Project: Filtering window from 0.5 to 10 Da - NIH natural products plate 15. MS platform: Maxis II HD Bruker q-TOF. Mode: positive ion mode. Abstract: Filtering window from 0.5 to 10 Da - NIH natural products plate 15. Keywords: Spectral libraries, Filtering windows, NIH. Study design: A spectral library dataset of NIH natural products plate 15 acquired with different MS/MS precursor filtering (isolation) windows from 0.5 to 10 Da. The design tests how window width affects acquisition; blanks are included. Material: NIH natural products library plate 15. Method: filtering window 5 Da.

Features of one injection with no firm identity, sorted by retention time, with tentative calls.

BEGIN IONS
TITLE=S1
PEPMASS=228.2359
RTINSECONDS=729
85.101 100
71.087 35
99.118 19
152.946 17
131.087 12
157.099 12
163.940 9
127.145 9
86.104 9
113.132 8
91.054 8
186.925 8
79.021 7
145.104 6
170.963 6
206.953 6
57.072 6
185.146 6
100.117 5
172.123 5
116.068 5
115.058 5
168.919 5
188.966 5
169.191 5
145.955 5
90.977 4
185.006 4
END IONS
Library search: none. Formula: undetermined.

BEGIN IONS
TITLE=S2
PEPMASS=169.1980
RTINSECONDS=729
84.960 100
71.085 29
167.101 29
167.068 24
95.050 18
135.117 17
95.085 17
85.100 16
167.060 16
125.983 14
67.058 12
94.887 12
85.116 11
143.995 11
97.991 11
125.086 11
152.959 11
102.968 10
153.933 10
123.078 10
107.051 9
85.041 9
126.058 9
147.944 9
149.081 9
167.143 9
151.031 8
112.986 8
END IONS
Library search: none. Formula: undetermined.

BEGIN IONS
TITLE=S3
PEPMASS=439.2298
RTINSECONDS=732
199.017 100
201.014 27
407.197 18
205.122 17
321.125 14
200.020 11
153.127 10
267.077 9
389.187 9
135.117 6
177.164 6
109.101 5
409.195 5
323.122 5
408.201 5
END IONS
[M+H]+ of C24H35ClO5; best candidate, uncertain: COC(C)(C)C(O)CCC(C)=CCCC(C)=CCc1c(O)c(Cl)c(C)c(C=O)c1O. A better scan would help confirm this.
Candidates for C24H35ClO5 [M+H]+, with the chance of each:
- COC(C)(C)C(O)CCC(C)=CCCC(C)=CCc1c(O)c(Cl)c(C)c(C=O)c1O (0.66)
- not listed (0.34)

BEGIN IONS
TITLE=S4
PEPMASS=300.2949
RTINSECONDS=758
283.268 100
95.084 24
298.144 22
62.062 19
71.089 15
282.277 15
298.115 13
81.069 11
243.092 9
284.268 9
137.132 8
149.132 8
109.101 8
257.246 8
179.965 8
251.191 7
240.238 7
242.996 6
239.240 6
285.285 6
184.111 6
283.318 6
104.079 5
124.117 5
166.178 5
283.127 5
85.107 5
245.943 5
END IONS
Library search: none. Formula: undetermined. Neutral losses: NH3 to 283.268.

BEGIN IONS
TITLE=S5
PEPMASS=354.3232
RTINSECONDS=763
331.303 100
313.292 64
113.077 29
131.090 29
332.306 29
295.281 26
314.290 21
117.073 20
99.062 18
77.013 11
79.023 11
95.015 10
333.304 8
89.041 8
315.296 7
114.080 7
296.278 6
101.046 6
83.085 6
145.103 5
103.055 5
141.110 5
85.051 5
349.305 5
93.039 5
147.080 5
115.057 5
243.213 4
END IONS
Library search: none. Formula: undetermined. Low-mass fragments fit 103.055 C8H7+, 83.085 C6H11+.

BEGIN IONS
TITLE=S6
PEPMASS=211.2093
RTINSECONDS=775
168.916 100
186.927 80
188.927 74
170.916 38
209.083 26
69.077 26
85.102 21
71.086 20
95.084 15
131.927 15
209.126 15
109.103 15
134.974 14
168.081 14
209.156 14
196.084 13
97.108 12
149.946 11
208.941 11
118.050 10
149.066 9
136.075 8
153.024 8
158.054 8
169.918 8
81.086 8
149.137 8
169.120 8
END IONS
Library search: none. Formula: undetermined.

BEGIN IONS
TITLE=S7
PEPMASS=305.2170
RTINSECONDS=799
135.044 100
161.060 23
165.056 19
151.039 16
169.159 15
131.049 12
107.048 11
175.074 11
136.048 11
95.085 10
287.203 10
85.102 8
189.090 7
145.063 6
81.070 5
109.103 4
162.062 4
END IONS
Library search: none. Ranked ion formulas (unconfirmed): C16H33O3S+ (77% of fragment height). The first would be C16H32O3S as [M+H]+. Low-mass fragments fit 85.102 C6H13+.

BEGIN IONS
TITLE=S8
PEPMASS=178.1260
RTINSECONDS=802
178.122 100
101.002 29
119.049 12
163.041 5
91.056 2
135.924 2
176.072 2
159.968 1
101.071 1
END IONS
Best ion formula, uncertain: C11H16NO+.

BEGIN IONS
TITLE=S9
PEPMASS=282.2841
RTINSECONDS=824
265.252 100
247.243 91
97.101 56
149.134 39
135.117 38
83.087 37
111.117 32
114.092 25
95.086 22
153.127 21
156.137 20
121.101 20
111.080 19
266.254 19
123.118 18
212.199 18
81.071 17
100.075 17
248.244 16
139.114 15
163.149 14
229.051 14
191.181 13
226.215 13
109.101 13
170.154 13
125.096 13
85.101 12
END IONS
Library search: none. Formula: undetermined. Low-mass fragments fit 81.071 C6H9+.

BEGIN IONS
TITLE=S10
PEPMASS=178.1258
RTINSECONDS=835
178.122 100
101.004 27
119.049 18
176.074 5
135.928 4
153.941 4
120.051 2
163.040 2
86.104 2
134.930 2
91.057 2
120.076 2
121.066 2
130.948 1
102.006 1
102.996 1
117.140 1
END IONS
Best ion formula, uncertain: C11H16NO+.

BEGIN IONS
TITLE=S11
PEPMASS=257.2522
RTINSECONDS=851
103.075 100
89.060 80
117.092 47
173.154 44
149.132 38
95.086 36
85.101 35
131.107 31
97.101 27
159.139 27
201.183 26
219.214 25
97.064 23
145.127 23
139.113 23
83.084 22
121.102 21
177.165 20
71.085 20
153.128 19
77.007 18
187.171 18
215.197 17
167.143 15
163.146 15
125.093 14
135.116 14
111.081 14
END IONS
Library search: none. Formula: undetermined.

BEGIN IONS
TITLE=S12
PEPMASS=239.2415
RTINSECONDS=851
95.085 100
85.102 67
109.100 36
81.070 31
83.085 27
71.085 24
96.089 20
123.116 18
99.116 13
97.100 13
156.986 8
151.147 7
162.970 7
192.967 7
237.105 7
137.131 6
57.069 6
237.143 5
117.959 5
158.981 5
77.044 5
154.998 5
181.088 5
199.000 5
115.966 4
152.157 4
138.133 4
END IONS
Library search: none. Formula: undetermined.

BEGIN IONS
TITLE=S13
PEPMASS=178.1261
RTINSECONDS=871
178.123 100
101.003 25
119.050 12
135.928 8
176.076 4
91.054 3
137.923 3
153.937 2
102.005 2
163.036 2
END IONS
Best ion formula, uncertain: C11H16NO+.

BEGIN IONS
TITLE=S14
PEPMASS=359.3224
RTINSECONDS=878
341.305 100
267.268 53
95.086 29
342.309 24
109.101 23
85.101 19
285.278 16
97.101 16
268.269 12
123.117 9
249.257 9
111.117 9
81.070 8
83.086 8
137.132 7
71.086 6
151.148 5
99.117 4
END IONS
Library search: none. Formula: undetermined. Low-mass fragments fit 151.148 C11H19+, 111.117 C8H15+, 97.101 C7H13+, 95.086 C7H11+, 85.101 C6H13+, 83.086 C6H11+, 71.086 C5H11+.

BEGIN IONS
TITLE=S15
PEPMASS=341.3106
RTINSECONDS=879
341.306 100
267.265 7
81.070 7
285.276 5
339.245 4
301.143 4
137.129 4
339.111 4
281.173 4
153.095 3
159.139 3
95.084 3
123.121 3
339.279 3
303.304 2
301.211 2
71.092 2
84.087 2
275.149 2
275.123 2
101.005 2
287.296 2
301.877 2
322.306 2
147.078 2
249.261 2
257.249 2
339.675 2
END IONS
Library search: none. Formula: undetermined. Low-mass fragments fit 81.070 C6H9+.

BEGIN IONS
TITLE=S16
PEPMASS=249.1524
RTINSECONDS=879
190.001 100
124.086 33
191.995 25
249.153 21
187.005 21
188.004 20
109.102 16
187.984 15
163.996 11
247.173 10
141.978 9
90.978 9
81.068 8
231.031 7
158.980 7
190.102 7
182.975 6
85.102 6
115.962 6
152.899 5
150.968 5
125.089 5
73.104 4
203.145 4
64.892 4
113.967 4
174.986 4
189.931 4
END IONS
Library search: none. Formula: undetermined. Low-mass fragments fit 85.102 C6H13+.

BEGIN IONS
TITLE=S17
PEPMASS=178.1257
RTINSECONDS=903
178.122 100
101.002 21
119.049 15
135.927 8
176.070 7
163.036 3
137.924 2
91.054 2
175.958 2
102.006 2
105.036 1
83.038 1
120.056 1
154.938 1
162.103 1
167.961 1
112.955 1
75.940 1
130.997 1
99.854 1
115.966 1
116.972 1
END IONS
Best ion formula, uncertain: C11H16NO+.

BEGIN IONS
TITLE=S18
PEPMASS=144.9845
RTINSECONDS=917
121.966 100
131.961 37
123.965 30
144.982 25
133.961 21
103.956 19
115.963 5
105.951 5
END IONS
Likely inorganic or metal-containing ion.

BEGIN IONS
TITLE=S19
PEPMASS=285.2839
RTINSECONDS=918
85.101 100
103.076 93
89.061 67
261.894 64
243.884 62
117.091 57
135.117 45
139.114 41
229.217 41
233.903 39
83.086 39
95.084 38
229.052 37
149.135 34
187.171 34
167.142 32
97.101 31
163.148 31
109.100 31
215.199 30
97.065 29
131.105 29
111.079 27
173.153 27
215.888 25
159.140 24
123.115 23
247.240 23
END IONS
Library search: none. Formula: undetermined. Low-mass fragments fit 85.101 C6H13+, 83.086 C6H11+.
